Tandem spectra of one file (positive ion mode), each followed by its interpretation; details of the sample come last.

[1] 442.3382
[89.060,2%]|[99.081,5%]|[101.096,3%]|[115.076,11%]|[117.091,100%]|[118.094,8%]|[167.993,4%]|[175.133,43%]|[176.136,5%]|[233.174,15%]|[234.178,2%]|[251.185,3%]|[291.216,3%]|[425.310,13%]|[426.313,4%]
[M+NH4]+ of C21H44O8; probably PPG (7), CC(O)COC(C)COC(C)COC(C)COC(C)COC(C)COC(C)CO or a near isomer. Elutes at 217 s.
Chance of each structure for C21H44O8 [M+NH4]+: PPG (7), CC(O)COC(C)COC(C)COC(C)COC(C)COC(C)COC(C)CO: 0.43 | OCCCOCCCOCCCOCCCOCCCOCCCOCCCO: 0.10 | CC(O)COCC(C)OCC(C)OCC(C)OCC(C)OCC(C)OCC(C)O: 0.07 | not listed: 0.40
Peak formulas, by exact mass: 425.310: C21H45O8+ | 233.174: C12H25O4+ | 175.133: C9H19O3+ | 117.091: C6H13O2+ | 115.076: C6H11O2+ | 99.081: C6H11O+

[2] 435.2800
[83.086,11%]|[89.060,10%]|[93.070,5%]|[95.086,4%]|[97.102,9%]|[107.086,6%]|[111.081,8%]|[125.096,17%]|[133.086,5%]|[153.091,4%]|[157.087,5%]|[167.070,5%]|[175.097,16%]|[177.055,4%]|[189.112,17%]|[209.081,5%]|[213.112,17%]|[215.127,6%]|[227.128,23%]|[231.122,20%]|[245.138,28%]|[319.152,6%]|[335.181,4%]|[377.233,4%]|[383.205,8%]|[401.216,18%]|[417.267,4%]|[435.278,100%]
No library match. Tentative formulas, best first: C19H39N4O7+ 0.25. Low-mass fragments fit 107.086 C8H11+, 97.102 C7H13+, 95.086 C7H11+, 93.070 C7H9+, 89.060 C4H9O2+, 83.086 C6H11+. Often a marker: 89.060 (polyethylene glycol unit); isomers are possible. Elutes at 223 s.

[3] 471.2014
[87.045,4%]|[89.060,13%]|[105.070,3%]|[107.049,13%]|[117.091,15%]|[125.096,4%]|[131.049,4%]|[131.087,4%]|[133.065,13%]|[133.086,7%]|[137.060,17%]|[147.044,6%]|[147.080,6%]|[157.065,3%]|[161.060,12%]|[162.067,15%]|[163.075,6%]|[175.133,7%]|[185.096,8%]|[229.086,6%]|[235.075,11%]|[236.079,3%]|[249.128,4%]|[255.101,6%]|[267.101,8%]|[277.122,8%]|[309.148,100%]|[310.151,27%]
Best ion formula, uncertain: C26H31O8+. Elutes at 217 s.
Peak formulas, by exact mass: 309.148: C20H21O3+ | 277.122: C19H17O2+ | 267.101: C17H15O3+ | 255.101: C16H15O3+ | 235.075: C16H11O2+ | 229.086: C14H13O3+ | 185.096: C13H13O+ | 175.133: C9H19O3+ | 163.075: C10H11O2+ | 162.067: C10H10O2+• | 161.060: C10H9O2+ | 147.080: C10H11O+ | 147.044: C9H7O2+ | 137.060: C8H9O2+ | 133.065: C9H9O+ | 117.091: C6H13O2+ | 107.049: C7H7O+ | 89.060: C4H9O2+

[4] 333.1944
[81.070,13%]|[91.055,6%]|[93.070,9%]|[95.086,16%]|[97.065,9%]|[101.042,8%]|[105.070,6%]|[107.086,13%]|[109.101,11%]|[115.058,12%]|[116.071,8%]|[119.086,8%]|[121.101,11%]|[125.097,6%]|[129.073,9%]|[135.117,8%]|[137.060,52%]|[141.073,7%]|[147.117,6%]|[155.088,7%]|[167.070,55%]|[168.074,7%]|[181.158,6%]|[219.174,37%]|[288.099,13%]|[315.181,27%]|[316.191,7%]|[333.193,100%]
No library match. Tentative formulas, best first: C14H29N4O3S+ 0.40. Low-mass fragments fit 147.117 C11H15+, 135.117 C10H15+, 125.097 C8H13O+, 121.101 C9H13+, 119.086 C9H11+, 116.071 C5H10NO2+, 109.101 C8H13+, 107.086 C8H11+, 105.070 C8H9+, 95.086 C7H11+, 93.070 C7H9+, 91.055 C7H7+, 81.070 C6H9+. Elutes at 220 s.

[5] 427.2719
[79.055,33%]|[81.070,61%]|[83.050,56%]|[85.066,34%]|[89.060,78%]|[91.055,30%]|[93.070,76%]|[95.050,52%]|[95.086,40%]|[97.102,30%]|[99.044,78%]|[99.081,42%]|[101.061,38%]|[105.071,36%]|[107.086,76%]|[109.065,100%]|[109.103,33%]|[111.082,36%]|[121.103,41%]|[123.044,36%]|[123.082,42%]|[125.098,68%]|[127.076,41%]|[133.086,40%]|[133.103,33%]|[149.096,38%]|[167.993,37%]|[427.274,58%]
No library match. No confident formula. Low-mass fragments fit 107.086 C8H11+, 99.081 C6H11O+, 99.044 C5H7O2+, 97.102 C7H13+, 95.086 C7H11+, 95.050 C6H7O+, 93.070 C7H9+, 91.055 C7H7+, 89.060 C4H9O2+, 83.050 C5H7O+, 81.070 C6H9+, 79.055 C6H7+. Often a marker: 91.055 (benzyl or tropylium), 89.060 (polyethylene glycol unit); isomers are possible. Elutes at 222 s.

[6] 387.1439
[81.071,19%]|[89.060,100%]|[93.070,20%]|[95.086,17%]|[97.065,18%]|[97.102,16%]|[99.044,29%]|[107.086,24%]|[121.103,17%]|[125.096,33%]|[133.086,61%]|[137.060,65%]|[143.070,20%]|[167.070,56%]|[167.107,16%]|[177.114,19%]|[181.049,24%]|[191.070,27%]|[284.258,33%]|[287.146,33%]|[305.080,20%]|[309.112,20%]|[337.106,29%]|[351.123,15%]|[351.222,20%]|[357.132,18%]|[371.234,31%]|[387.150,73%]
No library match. Tentative formulas, best first: C21H23O7+ 0.68. If right, neutral C21H22O7, [M+H]+. If C21H23O7+: assigned ions: 357.132 C20H21O6+, 351.123 C21H19O5+, 337.106 C20H17O5+, 309.112 C19H17O4+, 305.080 C19H13O4+, 191.070 C11H11O3+, 181.049 C9H9O4+, 167.107 C10H15O2+, 167.070 C9H11O3+, 143.070 C7H11O3+, 137.060 C8H9O2+, 125.096 C8H13O+, 107.086 C8H11+, 99.044 C5H7O2+, 97.102 C7H13+, 97.065 C6H9O+, 95.086 C7H11+, 93.070 C7H9+, 89.060 C4H9O2+, 81.071 C6H9+. Neutral losses: 2 H2O to 351.123. Elutes at 219 s.

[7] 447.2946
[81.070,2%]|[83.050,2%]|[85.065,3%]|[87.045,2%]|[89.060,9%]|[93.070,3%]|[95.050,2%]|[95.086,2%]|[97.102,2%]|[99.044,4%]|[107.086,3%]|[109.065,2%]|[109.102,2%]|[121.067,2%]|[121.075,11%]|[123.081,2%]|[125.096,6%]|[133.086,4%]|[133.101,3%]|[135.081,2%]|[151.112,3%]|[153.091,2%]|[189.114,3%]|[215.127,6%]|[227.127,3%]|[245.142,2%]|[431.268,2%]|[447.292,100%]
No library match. No confident formula. Low-mass fragments fit 121.075 C7H9N2+, 109.102 C8H13+, 107.086 C8H11+, 99.044 C5H7O2+, 97.102 C7H13+, 95.086 C7H11+, 95.050 C6H7O+, 93.070 C7H9+, 89.060 C4H9O2+, 87.045 C4H7O2+, 85.065 C5H9O+, 83.050 C5H7O+, 81.070 C6H9+. Often a marker: 89.060 (polyethylene glycol unit); isomers are possible. Elutes at 223 s.

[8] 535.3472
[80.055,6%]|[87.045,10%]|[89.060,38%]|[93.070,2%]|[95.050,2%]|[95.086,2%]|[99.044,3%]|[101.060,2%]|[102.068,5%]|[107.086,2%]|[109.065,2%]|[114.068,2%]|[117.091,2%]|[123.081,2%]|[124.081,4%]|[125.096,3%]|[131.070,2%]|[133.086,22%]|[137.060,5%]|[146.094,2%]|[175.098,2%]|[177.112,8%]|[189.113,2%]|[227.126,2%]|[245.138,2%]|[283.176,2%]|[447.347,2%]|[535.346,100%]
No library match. Tentative formulas, best first: C27H51O10+ 0.48. Low-mass fragments fit 99.044 C5H7O2+, 95.086 C7H11+, 93.070 C7H9+, 89.060 C4H9O2+, 87.045 C4H7O2+. Often a marker: 89.060 (polyethylene glycol unit); isomers are possible. Elutes at 221 s.

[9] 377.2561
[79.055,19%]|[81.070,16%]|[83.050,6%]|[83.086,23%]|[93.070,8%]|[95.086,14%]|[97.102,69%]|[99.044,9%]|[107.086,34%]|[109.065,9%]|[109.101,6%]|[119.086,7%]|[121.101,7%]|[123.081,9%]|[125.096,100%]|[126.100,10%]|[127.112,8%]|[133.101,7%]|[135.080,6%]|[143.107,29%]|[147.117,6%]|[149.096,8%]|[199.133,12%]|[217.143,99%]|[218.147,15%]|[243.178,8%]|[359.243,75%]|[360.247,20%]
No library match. Tentative formulas, best first: C20H33N4O3+ 0.34. Low-mass fragments fit 147.117 C11H15+, 121.101 C9H13+, 119.086 C9H11+, 109.101 C8H13+, 107.086 C8H11+, 99.044 C5H7O2+, 97.102 C7H13+, 95.086 C7H11+, 93.070 C7H9+, 83.086 C6H11+, 83.050 C5H7O+, 81.070 C6H9+, 79.055 C6H7+. Elutes at 218 s.

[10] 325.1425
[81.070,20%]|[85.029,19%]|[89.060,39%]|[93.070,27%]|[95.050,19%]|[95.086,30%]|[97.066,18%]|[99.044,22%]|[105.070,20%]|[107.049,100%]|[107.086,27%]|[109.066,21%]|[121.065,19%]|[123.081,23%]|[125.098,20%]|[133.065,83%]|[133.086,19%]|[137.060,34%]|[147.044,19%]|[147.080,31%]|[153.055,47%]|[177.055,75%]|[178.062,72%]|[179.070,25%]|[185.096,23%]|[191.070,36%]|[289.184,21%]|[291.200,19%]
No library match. Tentative formulas, best first: C20H21O4+ 0.74; C12H25N2O6S+ 0.08. If C20H21O4+: peaks explained: 191.070 C11H11O3+, 185.096 C13H13O+, 179.070 C10H11O3+, 177.055 C10H9O3+, 153.055 C8H9O3+, 147.080 C10H11O+, 147.044 C9H7O2+, 137.060 C8H9O2+, 133.065 C9H9O+, 123.081 C8H11O+, 121.065 C8H9O+, 107.086 C8H11+, 107.049 C7H7O+, 105.070 C8H9+, 99.044 C5H7O2+, 95.086 C7H11+, 95.050 C6H7O+, 93.070 C7H9+, 85.029 C4H5O2+, 81.070 C6H9+. Elutes at 223 s.

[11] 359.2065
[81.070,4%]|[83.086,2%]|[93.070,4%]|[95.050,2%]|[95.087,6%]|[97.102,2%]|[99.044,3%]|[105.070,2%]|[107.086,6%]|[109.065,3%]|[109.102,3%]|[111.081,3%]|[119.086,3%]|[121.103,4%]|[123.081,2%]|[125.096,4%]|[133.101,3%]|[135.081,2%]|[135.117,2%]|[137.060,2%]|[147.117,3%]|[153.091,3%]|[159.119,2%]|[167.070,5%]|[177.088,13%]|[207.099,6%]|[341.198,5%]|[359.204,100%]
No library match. No confident formula. Neutral losses: H2O to 341.198. Low-mass fragments fit 147.117 C11H15+, 135.117 C10H15+, 119.086 C9H11+, 109.102 C8H13+, 107.086 C8H11+, 105.070 C8H9+, 97.102 C7H13+, 95.050 C6H7O+, 93.070 C7H9+, 83.086 C6H11+, 81.070 C6H9+. Elutes at 224 s.

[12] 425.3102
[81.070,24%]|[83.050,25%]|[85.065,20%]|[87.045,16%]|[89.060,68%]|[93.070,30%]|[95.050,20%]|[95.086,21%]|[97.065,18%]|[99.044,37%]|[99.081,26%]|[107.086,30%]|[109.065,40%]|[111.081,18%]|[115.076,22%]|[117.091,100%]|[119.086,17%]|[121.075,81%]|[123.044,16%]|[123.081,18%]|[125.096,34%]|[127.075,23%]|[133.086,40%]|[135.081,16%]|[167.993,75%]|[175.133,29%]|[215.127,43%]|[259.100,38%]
[M+H]+ of C21H44O8; probably PPG (7), CC(O)COC(C)COC(C)COC(C)COC(C)COC(C)COC(C)CO or a near isomer. Elutes at 221 s.
Chance of each structure for C21H44O8 [M+H]+: PPG (7), CC(O)COC(C)COC(C)COC(C)COC(C)COC(C)COC(C)CO: 0.31 | OCCCOCCCOCCCOCCCOCCCOCCCOCCCO: 0.05 | CC(O)COCC(C)OCC(C)OCC(C)OCC(C)OCC(C)OCC(C)O: 0.04 | not listed: 0.60
Peak formulas, by exact mass: 215.127: C11H19O4+ | 175.133: C9H19O3+ | 135.081: C9H11O+ | 127.075: C7H11O2+ | 125.096: C8H13O+ | 123.044: C7H7O2+ | 119.086: C9H11+ | 117.091: C6H13O2+ | 115.076: C6H11O2+ | 111.081: C7H11O+ | 109.065: C7H9O+ | 107.086: C8H11+ | 99.081: C6H11O+ | 99.044: C5H7O2+ | 97.065: C6H9O+ | 95.086: C7H11+ | 95.050: C6H7O+ | 93.070: C7H9+ | 89.060: C4H9O2+ | 87.045: C4H7O2+ | 85.065: C5H9O+ | 83.050: C5H7O+ | 81.070: C6H9+

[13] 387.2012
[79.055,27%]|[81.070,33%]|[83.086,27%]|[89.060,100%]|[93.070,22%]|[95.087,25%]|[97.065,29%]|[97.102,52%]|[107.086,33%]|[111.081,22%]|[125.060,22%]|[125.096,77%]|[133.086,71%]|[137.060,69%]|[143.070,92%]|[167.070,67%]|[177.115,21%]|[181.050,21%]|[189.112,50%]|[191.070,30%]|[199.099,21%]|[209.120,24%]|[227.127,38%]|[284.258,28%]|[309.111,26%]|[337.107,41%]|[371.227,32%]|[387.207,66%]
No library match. Tentative formulas, best first: C19H31O8+ 0.50. If C19H31O8+: assigned ions: 227.127 C12H19O4+, 191.070 C11H11O3+, 189.112 C9H17O4+, 181.050 C9H9O4+, 167.070 C9H11O3+, 143.070 C7H11O3+, 137.060 C8H9O2+, 125.096 C8H13O+, 125.060 C7H9O2+, 111.081 C7H11O+, 107.086 C8H11+, 97.102 C7H13+, 97.065 C6H9O+, 93.070 C7H9+, 89.060 C4H9O2+, 83.086 C6H11+, 81.070 C6H9+, 79.055 C6H7+. Elutes at 218 s.

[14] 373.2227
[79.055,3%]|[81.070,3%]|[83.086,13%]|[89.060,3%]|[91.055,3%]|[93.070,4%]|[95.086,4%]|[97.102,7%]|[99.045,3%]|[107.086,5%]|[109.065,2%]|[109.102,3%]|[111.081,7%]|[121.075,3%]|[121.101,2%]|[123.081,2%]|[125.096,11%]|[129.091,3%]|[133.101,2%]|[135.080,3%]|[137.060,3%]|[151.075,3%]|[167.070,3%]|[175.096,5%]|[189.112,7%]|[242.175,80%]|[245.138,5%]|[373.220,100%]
Best ion formula, uncertain: C19H33O7+. This scan alone may not settle the call. Elutes at 219 s.

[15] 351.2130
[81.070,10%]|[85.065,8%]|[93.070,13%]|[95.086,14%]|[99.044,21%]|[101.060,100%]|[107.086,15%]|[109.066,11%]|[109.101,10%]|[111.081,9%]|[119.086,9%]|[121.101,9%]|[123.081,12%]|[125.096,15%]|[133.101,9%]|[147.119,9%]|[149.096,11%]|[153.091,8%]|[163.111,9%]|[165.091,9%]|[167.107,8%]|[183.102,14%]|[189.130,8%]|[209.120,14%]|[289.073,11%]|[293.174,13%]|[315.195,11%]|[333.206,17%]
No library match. Tentative formulas, best first: C18H32NaO5+ 0.09. Low-mass fragments fit 121.101 C9H13+, 119.086 C9H11+, 109.101 C8H13+, 107.086 C8H11+, 95.086 C7H11+, 93.070 C7H9+, 85.065 C5H9O+, 81.070 C6H9+. Elutes at 219 s.

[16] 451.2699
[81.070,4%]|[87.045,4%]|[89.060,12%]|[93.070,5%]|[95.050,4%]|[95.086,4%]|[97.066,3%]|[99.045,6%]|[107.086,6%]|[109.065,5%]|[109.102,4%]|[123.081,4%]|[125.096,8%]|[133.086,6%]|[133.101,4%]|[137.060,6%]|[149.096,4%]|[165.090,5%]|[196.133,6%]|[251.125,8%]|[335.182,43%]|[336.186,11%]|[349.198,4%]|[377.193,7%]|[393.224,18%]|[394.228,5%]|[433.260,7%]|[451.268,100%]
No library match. No confident formula. Neutral losses: H2O to 433.260. Low-mass fragments fit 109.102 C8H13+, 109.065 C7H9O+, 107.086 C8H11+, 95.086 C7H11+, 95.050 C6H7O+, 93.070 C7H9+, 89.060 C4H9O2+, 87.045 C4H7O2+, 81.070 C6H9+. Often a marker: 89.060 (polyethylene glycol unit); isomers are possible. Elutes at 218 s.

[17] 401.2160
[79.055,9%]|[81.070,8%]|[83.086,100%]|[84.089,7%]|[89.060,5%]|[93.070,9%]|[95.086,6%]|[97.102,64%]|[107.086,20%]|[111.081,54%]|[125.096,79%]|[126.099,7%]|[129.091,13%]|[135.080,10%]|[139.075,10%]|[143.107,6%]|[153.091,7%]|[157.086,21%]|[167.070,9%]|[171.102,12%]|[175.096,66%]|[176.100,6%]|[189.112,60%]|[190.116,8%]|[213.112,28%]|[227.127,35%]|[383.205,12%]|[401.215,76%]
Best ion formula, uncertain: C20H33O8+. Elutes at 224 s.
Peak formulas, by exact mass: 401.215: C20H33O8+ (precursor) | 383.205: C20H31O7+ | 227.127: C12H19O4+ | 213.112: C11H17O4+ | 189.112: C9H17O4+ | 175.096: C8H15O4+ | 171.102: C9H15O3+ | 167.070: C9H11O3+ | 157.086: C8H13O3+ | 153.091: C9H13O2+ | 143.107: C8H15O2+ | 139.075: C8H11O2+ | 135.080: C9H11O+ | 129.091: C7H13O2+ | 125.096: C8H13O+ | 111.081: C7H11O+ | 107.086: C8H11+ | 97.102: C7H13+ | 95.086: C7H11+ | 93.070: C7H9+ | 89.060: C4H9O2+ | 83.086: C6H11+ | 81.070: C6H9+ | 79.055: C6H7+

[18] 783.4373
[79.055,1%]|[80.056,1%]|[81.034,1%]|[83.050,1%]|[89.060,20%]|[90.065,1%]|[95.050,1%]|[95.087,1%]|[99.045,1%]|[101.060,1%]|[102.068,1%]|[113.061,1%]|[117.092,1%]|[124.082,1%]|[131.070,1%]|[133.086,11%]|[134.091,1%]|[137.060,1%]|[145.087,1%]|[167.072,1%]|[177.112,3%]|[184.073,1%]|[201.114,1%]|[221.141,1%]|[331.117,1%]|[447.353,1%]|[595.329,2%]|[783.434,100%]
C35H68NaO17+; most likely C35H68O17 as [M+Na]+. No structure assigned. This ion alone may not settle the call. Elutes at 217 s.
Peak formulas, by exact mass: 783.434: C35H68NaO17+ (precursor) | 137.060: C8H9O2+ | 131.070: C6H11O3+ | 101.060: C5H9O2+ | 89.060: C4H9O2+ | 81.034: C5H5O+

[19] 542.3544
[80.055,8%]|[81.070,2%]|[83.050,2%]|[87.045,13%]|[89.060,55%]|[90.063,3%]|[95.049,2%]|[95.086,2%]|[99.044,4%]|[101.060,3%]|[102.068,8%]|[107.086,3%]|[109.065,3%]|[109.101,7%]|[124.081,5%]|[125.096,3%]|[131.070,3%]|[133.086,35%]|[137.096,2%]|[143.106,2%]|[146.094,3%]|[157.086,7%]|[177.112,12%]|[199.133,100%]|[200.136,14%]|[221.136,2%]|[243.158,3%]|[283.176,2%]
C25H52NO11+; most likely C25H48O11 as [M+NH4]+. No structure assigned. Elutes at 222 s.
Peak formulas, by exact mass: 199.133: C11H19O3+ | 157.086: C8H13O3+ | 109.101: C8H13+ | 89.060: C4H9O2+ | 87.045: C4H7O2+

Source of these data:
Sample origin: Homo sapiens
Acquired on: Q Exactive
Preparation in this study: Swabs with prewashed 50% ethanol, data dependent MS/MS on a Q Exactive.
Extract: 50% ethanol swab
Material: skin or object surface swab
Study: MS Group 4 Person 4.1 through 4.4
